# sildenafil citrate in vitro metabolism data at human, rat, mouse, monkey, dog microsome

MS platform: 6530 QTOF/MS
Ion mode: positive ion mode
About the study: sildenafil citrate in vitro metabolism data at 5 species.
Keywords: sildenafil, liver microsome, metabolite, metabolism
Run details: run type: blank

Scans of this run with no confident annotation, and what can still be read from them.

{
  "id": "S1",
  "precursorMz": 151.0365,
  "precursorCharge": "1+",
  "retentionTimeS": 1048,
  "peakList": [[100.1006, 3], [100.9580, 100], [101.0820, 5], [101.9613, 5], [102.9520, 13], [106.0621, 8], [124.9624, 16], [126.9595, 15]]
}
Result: Likely inorganic or metal-containing ion. (p = 0.80)

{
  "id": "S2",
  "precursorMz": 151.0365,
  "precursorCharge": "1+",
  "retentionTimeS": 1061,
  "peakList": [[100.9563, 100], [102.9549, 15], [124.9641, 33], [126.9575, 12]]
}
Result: Likely inorganic or metal-containing ion. (p = 0.80)

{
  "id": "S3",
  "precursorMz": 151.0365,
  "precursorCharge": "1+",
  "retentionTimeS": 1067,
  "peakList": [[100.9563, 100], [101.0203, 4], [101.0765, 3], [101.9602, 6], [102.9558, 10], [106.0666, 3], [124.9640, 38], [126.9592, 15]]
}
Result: Likely inorganic or metal-containing ion. (p = 0.80)

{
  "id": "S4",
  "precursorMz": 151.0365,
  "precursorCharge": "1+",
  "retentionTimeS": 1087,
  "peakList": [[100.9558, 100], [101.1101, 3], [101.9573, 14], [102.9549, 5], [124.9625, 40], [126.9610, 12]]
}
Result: Likely inorganic or metal-containing ion. (p = 0.80)

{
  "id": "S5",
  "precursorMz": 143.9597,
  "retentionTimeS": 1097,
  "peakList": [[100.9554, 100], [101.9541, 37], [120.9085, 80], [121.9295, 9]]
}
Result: Likely inorganic or metal-containing ion. (p = 0.65)

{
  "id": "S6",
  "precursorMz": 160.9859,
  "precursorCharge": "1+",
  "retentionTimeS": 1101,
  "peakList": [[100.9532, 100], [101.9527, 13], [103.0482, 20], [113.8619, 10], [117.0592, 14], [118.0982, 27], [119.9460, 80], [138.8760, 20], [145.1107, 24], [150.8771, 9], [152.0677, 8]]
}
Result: Likely inorganic or metal-containing ion. (p = 0.65)

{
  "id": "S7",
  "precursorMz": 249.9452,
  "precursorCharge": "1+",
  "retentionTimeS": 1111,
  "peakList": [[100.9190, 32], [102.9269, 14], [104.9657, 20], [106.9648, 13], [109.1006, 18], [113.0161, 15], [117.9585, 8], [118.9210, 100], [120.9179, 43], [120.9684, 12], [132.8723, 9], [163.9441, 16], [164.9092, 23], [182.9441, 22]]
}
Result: Likely inorganic or metal-containing ion. (p = 0.65)

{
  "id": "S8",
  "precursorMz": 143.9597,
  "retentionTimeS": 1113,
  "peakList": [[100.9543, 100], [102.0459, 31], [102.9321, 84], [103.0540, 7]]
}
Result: Likely inorganic or metal-containing ion. (p = 0.65)

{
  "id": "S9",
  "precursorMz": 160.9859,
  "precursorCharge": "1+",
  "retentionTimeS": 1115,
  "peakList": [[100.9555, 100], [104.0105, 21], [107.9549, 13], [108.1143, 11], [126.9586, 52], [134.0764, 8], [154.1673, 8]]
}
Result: Likely inorganic or metal-containing ion. (p = 0.65)

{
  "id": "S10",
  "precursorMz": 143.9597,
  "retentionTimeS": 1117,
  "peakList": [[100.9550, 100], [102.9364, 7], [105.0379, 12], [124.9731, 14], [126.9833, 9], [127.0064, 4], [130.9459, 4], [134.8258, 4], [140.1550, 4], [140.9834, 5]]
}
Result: Likely inorganic or metal-containing ion. (p = 0.65)

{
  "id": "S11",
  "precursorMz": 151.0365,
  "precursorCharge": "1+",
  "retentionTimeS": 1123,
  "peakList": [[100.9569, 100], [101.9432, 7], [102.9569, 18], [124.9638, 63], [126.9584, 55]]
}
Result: Likely inorganic or metal-containing ion. (p = 0.80)

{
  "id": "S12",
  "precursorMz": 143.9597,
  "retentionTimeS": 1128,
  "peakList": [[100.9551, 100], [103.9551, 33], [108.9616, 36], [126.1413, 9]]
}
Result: Likely inorganic or metal-containing ion. (p = 0.65)

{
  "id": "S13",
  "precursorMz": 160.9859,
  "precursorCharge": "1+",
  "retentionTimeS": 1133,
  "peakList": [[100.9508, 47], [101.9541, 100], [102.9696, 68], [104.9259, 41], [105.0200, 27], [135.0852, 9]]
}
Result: Likely inorganic or metal-containing ion. (p = 0.65)

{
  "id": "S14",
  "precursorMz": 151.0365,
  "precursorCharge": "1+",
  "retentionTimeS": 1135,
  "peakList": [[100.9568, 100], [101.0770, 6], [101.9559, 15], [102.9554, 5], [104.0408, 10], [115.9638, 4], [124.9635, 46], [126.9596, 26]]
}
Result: Likely inorganic or metal-containing ion. (p = 0.80)

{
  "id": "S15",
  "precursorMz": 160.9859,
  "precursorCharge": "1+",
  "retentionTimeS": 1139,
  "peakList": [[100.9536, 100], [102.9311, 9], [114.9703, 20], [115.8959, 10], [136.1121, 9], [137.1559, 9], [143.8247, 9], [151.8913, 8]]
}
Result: Likely inorganic or metal-containing ion. (p = 0.65)

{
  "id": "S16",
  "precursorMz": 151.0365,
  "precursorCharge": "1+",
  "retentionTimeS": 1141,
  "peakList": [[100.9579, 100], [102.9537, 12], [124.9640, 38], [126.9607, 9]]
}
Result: Likely inorganic or metal-containing ion. (p = 0.80)

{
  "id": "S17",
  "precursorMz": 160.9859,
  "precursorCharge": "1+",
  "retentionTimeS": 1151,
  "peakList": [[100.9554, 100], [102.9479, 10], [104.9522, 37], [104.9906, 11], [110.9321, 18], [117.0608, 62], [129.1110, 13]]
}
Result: Likely inorganic or metal-containing ion. (p = 0.65)

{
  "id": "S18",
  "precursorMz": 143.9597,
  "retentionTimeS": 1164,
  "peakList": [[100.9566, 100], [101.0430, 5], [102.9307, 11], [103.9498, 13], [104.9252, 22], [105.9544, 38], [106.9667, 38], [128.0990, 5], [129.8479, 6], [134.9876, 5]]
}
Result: Likely inorganic or metal-containing ion. (p = 0.65)

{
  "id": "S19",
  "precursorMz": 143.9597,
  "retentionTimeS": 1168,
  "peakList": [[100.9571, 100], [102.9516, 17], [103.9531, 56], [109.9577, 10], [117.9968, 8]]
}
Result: Likely inorganic or metal-containing ion. (p = 0.65)

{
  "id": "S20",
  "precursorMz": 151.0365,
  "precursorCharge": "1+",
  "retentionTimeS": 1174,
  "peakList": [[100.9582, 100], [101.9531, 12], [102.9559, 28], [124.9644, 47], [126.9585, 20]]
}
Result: Likely inorganic or metal-containing ion. (p = 0.80)

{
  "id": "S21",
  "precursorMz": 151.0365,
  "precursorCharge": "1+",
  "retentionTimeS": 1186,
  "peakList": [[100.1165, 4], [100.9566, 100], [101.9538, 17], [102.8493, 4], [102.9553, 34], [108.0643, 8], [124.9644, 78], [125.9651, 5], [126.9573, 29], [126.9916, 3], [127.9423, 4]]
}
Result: Likely inorganic or metal-containing ion. (p = 0.80)

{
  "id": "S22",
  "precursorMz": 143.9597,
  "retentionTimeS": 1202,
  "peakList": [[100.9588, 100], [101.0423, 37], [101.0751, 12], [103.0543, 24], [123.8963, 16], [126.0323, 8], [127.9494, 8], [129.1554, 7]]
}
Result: Likely inorganic or metal-containing ion. This scan alone may not settle the call. (p = 0.78)

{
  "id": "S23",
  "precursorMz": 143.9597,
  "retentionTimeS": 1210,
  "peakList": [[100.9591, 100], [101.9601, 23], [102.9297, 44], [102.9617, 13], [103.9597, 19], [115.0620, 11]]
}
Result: Likely inorganic or metal-containing ion. (p = 0.80)

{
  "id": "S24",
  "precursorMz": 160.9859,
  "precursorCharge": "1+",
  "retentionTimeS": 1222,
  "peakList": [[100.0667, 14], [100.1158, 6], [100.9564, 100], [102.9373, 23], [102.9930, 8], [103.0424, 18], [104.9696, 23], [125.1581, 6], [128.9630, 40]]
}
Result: Likely inorganic or metal-containing ion. (p = 0.65)

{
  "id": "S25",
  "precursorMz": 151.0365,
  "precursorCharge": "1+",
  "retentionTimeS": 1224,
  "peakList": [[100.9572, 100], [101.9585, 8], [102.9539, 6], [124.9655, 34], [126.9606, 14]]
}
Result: Likely inorganic or metal-containing ion. (p = 0.80)

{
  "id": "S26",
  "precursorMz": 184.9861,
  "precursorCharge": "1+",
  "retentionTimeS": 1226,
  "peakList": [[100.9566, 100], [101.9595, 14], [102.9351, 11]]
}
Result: Likely inorganic or metal-containing ion. (p = 0.80)

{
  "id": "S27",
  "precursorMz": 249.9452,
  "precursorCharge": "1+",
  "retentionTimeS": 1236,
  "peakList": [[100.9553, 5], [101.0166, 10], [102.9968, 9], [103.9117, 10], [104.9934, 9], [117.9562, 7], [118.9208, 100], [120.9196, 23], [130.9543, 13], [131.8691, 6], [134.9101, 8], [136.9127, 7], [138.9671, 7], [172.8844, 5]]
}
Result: Likely inorganic or metal-containing ion. (p = 0.65)

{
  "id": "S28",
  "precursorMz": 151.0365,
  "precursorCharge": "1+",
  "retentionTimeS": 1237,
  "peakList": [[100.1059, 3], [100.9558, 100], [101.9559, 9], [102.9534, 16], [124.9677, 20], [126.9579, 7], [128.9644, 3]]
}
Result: Likely inorganic or metal-containing ion. (p = 0.80)

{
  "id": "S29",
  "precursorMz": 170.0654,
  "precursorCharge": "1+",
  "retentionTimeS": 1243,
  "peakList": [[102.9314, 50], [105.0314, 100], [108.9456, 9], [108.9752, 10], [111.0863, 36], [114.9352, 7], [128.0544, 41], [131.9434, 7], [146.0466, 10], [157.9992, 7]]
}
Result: Precursor loses C2H2O to 128.0544.
